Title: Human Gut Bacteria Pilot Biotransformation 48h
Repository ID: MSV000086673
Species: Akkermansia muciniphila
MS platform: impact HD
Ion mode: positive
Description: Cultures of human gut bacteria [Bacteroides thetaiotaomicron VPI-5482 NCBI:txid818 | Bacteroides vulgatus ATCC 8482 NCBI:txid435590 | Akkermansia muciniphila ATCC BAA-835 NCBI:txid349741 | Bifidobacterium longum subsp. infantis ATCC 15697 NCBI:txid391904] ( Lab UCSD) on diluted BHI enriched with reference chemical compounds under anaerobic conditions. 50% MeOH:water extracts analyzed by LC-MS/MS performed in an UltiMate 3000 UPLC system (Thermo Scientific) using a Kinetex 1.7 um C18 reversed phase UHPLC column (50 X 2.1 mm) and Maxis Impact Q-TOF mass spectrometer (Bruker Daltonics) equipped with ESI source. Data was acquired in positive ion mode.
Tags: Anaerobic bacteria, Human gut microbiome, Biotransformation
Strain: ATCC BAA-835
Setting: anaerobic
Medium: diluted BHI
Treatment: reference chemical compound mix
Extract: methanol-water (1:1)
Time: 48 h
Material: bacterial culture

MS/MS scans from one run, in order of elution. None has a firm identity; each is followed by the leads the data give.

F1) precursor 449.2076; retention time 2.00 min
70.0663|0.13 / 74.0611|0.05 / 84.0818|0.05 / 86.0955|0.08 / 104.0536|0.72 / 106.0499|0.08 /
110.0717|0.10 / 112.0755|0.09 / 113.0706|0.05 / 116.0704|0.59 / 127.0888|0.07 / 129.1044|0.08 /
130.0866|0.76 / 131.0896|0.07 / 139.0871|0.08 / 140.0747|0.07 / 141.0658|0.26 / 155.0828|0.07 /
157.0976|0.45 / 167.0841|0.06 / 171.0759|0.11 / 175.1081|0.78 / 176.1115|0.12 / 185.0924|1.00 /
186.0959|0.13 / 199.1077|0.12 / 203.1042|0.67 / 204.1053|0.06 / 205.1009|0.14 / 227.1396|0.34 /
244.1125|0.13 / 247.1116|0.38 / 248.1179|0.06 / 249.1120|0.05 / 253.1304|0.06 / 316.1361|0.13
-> Tentatively CSCCC(NC(=O)C(NC(=O)C(N)C(C)O)C(C)O)C(=O)N1CCCC1C(=O)O or a related isomer (C18H32N4O7S, [M+H]+). Class: Carboxylic acids and derivatives. Estimated probability 0.58.
Ranked candidates for C18H32N4O7S [M+H]+: CSCCC(NC(=O)C(NC(=O)C(N)C(C)O)C(C)O)C(=O)N1CCCC1C(=O)O 0.58; something else 0.42
Peak assignments: 253.1304 C11H17N4O3+; 247.1116 C10H19N2O3S+; 227.1396 C11H19N2O3+; 205.1009 C8H17N2O2S+; 203.1042 C8H15N2O4+; 199.1077 C9H15N2O3+; 185.0924 C8H13N2O3+; 175.1081 C7H15N2O3+; 157.0976 C7H13N2O2+; 155.0828 C7H11N2O2+; 141.0658 C6H9N2O2+; 139.0871 C7H11N2O+; 130.0866 C6H12NO2+; 116.0704 C5H10NO2+; 113.0706 C5H9N2O+; 112.0755 C6H10NO+; 110.0717 C5H8N3+; 106.0499 C3H8NO3+; 104.0536 C4H10NS+; 84.0818 C5H10N+; 74.0611 C3H8NO+; 70.0663 C4H8N+

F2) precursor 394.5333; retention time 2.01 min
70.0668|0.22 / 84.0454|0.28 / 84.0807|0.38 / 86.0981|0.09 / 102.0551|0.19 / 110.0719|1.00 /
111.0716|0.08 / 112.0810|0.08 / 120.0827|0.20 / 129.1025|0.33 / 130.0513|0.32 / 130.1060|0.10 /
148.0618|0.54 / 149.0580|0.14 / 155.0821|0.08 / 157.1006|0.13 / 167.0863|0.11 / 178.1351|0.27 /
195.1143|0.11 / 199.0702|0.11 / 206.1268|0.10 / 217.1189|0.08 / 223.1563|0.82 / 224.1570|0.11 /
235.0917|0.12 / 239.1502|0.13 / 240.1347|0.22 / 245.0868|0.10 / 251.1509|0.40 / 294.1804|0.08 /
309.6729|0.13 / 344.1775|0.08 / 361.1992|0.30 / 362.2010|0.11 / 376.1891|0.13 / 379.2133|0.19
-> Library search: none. Formula: undetermined. Fragments with one fitting formula: 155.0821 C7H11N2O2+, 129.1025 C6H13N2O+, 110.0719 C5H8N3+, 102.0551 C4H8NO2+, 84.0807 C5H10N+. Possible markers: 110.0719 (histidine immonium), 84.0807 (lysine or pipecolate immonium).

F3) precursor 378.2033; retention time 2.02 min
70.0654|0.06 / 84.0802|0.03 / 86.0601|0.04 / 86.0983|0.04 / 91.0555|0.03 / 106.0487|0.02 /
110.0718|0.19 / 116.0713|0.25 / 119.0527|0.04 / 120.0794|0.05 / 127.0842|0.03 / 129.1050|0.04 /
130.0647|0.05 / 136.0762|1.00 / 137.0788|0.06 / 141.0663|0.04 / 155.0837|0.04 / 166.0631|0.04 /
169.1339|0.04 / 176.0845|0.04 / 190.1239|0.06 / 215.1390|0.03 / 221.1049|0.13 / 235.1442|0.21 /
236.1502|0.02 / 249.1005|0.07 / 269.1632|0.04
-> Likely Tyr-Val-Pro, CC(C)C(NC(=O)C(N)Cc1ccc(O)cc1)C(=O)N1CCCC1C(=O)O or a close isomer (C19H27N3O5, [M+H]+). Class: Carboxylic acids and derivatives. Estimated probability 0.76.
Ranked candidates for C19H27N3O5 [M+H]+: Tyr-Val-Pro, CC(C)C(NC(=O)C(N)Cc1ccc(O)cc1)C(=O)N1CCCC1C(=O)O 0.76; something else 0.24
Peak assignments: 235.1442 C13H19N2O2+; 221.1049 C12H15NO3+•; 190.1239 C12H16NO+; 169.1339 C9H17N2O+; 141.0663 C6H9N2O2+; 136.0762 C8H10NO+; 116.0713 C5H10NO2+; 110.0718 C5H8N3+; 86.0601 C4H8NO+; 70.0654 C4H8N+

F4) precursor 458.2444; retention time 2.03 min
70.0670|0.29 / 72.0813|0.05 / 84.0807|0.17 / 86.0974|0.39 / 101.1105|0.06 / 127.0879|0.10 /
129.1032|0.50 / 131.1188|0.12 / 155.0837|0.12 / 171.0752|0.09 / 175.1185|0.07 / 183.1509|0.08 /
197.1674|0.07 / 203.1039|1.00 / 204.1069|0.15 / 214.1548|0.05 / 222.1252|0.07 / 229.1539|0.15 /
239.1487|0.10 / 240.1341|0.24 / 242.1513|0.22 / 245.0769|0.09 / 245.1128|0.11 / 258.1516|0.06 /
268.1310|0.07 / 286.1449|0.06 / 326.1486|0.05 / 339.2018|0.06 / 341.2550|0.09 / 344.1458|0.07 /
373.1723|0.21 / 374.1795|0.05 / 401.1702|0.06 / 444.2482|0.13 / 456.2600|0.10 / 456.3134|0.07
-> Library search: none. Formula: undetermined. Fragments with one fitting formula: 131.1188 C6H15N2O+, 129.1032 C6H13N2O+, 86.0974 C5H12N+, 84.0807 C5H10N+, 72.0813 C4H10N+. Possible markers: 86.0974 (leucine or isoleucine immonium), 84.0807 (lysine or pipecolate immonium).

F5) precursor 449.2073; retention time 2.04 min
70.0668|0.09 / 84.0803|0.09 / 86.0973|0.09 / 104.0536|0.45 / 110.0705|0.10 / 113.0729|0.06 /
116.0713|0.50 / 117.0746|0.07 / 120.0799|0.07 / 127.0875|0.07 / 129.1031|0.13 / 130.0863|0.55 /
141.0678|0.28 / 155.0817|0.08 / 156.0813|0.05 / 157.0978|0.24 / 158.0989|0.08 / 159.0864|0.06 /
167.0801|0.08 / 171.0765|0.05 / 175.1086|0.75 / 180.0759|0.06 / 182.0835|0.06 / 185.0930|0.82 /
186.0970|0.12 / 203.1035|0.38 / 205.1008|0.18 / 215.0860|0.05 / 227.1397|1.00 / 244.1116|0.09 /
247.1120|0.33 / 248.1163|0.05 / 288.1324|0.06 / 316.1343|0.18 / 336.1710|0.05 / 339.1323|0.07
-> Tentatively CSCCC(NC(=O)C(NC(=O)C(N)C(C)O)C(C)O)C(=O)N1CCCC1C(=O)O or a related isomer (C18H32N4O7S, [M+H]+). Class: Carboxylic acids and derivatives. Estimated probability 0.56.
Ranked candidates for C18H32N4O7S [M+H]+: CSCCC(NC(=O)C(NC(=O)C(N)C(C)O)C(C)O)C(=O)N1CCCC1C(=O)O 0.56; something else 0.44
Peak assignments: 316.1343 C13H22N3O4S+; 247.1120 C10H19N2O3S+; 227.1397 C11H19N2O3+; 205.1008 C8H17N2O2S+; 203.1035 C8H15N2O4+; 185.0930 C8H13N2O3+; 175.1086 C7H15N2O3+; 171.0765 C7H11N2O3+; 157.0978 C7H13N2O2+; 156.0813 C11H10N+; 155.0817 C7H11N2O2+; 130.0863 C6H12NO2+; 129.1031 C6H13N2O+; 127.0875 C6H11N2O+; 116.0713 C5H10NO2+; 104.0536 C4H10NS+; 86.0973 C5H12N+; 84.0803 C5H10N+

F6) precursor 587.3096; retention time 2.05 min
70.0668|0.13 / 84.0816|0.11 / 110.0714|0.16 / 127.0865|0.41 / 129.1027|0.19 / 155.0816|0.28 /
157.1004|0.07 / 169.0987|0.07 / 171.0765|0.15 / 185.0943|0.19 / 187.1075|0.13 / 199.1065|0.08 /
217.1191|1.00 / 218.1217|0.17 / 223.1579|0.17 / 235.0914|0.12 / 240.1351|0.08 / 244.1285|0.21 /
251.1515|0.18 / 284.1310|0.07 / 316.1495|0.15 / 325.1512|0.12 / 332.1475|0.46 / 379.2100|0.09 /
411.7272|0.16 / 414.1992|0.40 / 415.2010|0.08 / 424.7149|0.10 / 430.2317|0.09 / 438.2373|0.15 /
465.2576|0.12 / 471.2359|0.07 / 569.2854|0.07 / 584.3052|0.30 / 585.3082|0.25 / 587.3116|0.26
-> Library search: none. Formula: undetermined. Fragments with one fitting formula: 129.1027 C6H13N2O+, 110.0714 C5H8N3+, 84.0816 C5H10N+. Possible markers: 110.0714 (histidine immonium).

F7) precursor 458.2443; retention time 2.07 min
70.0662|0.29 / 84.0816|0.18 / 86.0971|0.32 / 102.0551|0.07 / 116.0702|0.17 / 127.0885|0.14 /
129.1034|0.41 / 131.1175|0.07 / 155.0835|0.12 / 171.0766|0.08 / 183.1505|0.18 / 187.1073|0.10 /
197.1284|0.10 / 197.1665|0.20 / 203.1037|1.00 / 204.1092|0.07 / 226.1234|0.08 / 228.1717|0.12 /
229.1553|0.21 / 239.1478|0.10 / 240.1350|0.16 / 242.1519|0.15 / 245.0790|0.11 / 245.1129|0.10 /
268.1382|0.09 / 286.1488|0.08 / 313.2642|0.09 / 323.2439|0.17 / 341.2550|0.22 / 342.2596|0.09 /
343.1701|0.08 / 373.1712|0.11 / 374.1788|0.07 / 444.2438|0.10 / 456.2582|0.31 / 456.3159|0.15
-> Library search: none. Formula: undetermined. Fragments with one fitting formula: 171.0766 C7H11N2O3+, 129.1034 C6H13N2O+, 102.0551 C4H8NO2+, 86.0971 C5H12N+, 84.0816 C5H10N+. Possible markers: 86.0971 (leucine or isoleucine immonium), 84.0816 (lysine or pipecolate immonium).

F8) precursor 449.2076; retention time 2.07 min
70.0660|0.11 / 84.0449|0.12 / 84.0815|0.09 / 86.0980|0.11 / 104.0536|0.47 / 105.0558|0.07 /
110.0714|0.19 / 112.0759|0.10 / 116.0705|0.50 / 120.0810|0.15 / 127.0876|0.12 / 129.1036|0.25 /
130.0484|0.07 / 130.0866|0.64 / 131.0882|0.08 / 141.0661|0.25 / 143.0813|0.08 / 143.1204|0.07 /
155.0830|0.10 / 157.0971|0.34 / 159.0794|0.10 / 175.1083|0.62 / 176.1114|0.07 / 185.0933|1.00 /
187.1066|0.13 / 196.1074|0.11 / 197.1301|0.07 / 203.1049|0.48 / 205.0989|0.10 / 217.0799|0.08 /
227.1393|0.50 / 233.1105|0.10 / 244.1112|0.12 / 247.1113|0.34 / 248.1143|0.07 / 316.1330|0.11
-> Tentatively CSCCC(NC(=O)C(NC(=O)C(N)C(C)O)C(C)O)C(=O)N1CCCC1C(=O)O or a related isomer (C18H32N4O7S, [M+H]+). Class: Carboxylic acids and derivatives. Estimated probability 0.55.
Ranked candidates for C18H32N4O7S [M+H]+: CSCCC(NC(=O)C(NC(=O)C(N)C(C)O)C(C)O)C(=O)N1CCCC1C(=O)O 0.55; something else 0.45
Peak assignments: 316.1330 C13H22N3O4S+; 244.1112 C15H16O3+•; 227.1393 C11H19N2O3+; 217.0799 C12H13N2S+; 205.0989 C11H13N2O2+; 197.1301 C10H17N2O2+; 185.0933 C8H13N2O3+; 175.1083 C7H15N2O3+; 159.0794 C9H9N3+•; 157.0971 C7H13N2O2+; 155.0830 C7H11N2O2+; 143.0813 C6H11N2O2+; 141.0661 C6H9N2O2+; 130.0866 C6H12NO2+; 129.1036 C6H13N2O+; 127.0876 C6H11N2O+; 120.0810 C8H10N+; 116.0705 C5H10NO2+; 112.0759 C6H10NO+; 110.0714 C5H8N3+; 104.0536 C4H10NS+; 84.0815 C5H10N+; 84.0449 C4H6NO+; 70.0660 C4H8N+

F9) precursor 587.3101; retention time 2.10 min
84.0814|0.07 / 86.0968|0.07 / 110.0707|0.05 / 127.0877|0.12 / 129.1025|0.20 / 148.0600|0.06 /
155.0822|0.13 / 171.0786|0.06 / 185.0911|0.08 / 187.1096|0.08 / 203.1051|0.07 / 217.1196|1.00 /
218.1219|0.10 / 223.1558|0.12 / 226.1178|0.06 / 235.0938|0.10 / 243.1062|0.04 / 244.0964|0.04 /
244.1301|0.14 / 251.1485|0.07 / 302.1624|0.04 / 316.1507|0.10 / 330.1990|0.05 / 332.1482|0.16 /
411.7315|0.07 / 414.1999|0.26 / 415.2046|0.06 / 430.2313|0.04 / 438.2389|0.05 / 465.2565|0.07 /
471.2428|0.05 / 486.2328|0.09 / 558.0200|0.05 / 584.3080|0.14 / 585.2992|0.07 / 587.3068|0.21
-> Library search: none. Formula: undetermined. Fragments with one fitting formula: 155.0822 C7H11N2O2+, 127.0877 C6H11N2O+, 86.0968 C5H12N+, 84.0814 C5H10N+.

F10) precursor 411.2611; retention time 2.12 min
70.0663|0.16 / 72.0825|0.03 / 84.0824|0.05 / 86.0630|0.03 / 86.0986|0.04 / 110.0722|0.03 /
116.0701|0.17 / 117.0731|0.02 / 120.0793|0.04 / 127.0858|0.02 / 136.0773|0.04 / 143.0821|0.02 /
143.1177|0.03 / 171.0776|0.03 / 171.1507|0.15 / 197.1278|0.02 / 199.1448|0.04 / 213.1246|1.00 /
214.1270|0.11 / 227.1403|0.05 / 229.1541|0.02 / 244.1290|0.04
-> Likely CC(C)C(N)C(=O)NC(C(=O)N1CCCC1C(=O)N1CCCC1C(=O)O)C(C)C or a close isomer (C20H34N4O5, [M+H]+). Class: Polypeptides. Estimated probability 0.73.
Ranked candidates for C20H34N4O5 [M+H]+: CC(C)C(N)C(=O)NC(C(=O)N1CCCC1C(=O)N1CCCC1C(=O)O)C(C)C 0.73; something else 0.27
Peak assignments: 227.1403 C11H19N2O3+; 213.1246 C10H17N2O3+; 171.1507 C9H19N2O+; 136.0773 C8H10NO+; 70.0663 C4H8N+

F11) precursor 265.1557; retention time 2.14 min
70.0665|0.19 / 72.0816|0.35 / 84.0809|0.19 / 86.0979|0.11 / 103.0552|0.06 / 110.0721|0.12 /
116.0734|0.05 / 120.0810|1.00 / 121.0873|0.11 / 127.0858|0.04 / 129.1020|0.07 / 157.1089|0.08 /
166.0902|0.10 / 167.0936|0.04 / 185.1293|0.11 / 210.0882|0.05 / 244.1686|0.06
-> Ion C14H21N2O3+, likely [M+H]+ of C14H20N2O3; structure open. Class: Carboxylic acids and derivatives. A better scan would help confirm this. Estimated probability 0.88.
Ranked candidates for C14H20N2O3 [M+H]+: Phenylalanylvaline, CC(C)C(NC(=O)C(N)Cc1ccccc1)C(=O)O 0.18; Valylphenylalanine, CC(C)C(N)C(=O)NC(Cc1ccccc1)C(=O)O 0.07; something else 0.75
Peak assignments: 185.1293 C9H17N2O2+ (C5H4O lost); 129.1020 C6H13N2O+; 120.0810 C8H10N+; 103.0552 C8H7+; 84.0809 C5H10N+; 72.0816 C4H10N+

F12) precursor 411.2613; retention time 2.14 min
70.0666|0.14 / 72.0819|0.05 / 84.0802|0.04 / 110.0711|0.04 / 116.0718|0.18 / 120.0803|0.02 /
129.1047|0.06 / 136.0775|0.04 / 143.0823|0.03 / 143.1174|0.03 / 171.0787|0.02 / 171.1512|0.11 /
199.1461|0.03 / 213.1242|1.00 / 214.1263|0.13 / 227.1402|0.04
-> Tentatively CC(C)C(N)C(=O)NC(C(=O)N1CCCC1C(=O)N1CCCC1C(=O)O)C(C)C or a related isomer (C20H34N4O5, [M+H]+). Class: Polypeptides. A better scan would help confirm this. Estimated probability 0.58.
Ranked candidates for C20H34N4O5 [M+H]+: CC(C)C(N)C(=O)NC(C(=O)N1CCCC1C(=O)N1CCCC1C(=O)O)C(C)C 0.58; something else 0.42
Peak assignments: 213.1242 C10H17N2O3+; 116.0718 C5H10NO2+; 110.0711 C5H8N3+; 84.0802 C5H10N+; 72.0819 C4H10N+

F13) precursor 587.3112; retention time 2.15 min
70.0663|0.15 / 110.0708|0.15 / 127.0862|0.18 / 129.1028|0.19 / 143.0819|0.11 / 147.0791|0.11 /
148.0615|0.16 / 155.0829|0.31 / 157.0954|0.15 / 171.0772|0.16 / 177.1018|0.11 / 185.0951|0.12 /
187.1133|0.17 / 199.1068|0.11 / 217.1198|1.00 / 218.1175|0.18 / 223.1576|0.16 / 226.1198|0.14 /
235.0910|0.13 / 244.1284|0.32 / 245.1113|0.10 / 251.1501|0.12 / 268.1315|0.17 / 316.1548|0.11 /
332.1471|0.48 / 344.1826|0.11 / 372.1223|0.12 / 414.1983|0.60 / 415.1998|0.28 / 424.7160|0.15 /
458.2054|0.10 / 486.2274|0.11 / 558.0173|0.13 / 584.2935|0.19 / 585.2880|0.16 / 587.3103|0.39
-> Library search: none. Formula: undetermined. Fragments with one fitting formula: 171.0772 C7H11N2O3+, 148.0615 C5H10NO4+, 143.0819 C6H11N2O2+, 129.1028 C6H13N2O+.

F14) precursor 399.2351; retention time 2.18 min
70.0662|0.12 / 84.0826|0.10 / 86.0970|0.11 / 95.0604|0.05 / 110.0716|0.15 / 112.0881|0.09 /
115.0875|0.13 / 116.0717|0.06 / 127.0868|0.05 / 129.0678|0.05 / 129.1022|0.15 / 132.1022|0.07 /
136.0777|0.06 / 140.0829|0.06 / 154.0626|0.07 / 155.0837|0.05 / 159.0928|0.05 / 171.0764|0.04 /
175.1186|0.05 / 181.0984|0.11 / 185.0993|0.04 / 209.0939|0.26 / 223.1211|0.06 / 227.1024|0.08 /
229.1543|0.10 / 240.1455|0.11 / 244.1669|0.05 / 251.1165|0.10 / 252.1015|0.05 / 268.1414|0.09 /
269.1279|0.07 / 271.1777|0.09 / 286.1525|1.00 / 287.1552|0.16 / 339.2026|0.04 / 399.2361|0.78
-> Ion C17H31N6O5+, likely [M+H]+ of C17H30N6O5; structure open. Estimated probability 0.76.
Peak assignments: 399.2361 precursor; 286.1525 C11H20N5O4+; 271.1777 C12H23N4O3+; 268.1414 C11H18N5O3+; 251.1165 C13H17NO4+•; 244.1669 C11H22N3O3+; 209.0939 C10H13N2O3+; 181.0984 C9H13N2O2+; 171.0764 C7H11N2O3+; 159.0928 C10H11N2+; 154.0626 C6H8N3O2+; 140.0829 C6H10N3O+; 132.1022 C6H14NO2+; 129.1022 C6H13N2O+; 127.0868 C6H11N2O+; 116.0717 C5H10NO2+; 115.0875 C5H11N2O+; 112.0881 C5H10N3+; 110.0716 C5H8N3+; 95.0604 C5H7N2+; 86.0970 C5H12N+; 70.0662 C4H8N+

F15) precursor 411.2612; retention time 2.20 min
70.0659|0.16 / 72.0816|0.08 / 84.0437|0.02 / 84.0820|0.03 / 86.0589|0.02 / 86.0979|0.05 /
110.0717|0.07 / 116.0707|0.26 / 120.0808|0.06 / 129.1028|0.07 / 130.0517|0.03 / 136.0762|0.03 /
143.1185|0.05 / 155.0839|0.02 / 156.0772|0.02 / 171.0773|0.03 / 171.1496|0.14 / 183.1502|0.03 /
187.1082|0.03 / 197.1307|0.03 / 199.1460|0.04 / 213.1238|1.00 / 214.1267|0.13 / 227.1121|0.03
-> Likely CC(C)C(N)C(=O)NC(C(=O)N1CCCC1C(=O)N1CCCC1C(=O)O)C(C)C or a close isomer (C20H34N4O5, [M+H]+). Class: Polypeptides. Estimated probability 0.72.
Ranked candidates for C20H34N4O5 [M+H]+: CC(C)C(N)C(=O)NC(C(=O)N1CCCC1C(=O)N1CCCC1C(=O)O)C(C)C 0.72; something else 0.28
Peak assignments: 213.1238 C10H17N2O3+; 171.1496 C9H19N2O+; 143.1185 C7H15N2O+; 129.1028 C6H13N2O+; 120.0808 C8H10N+; 116.0707 C5H10NO2+; 110.0717 C5H8N3+; 72.0816 C4H10N+; 70.0659 C4H8N+
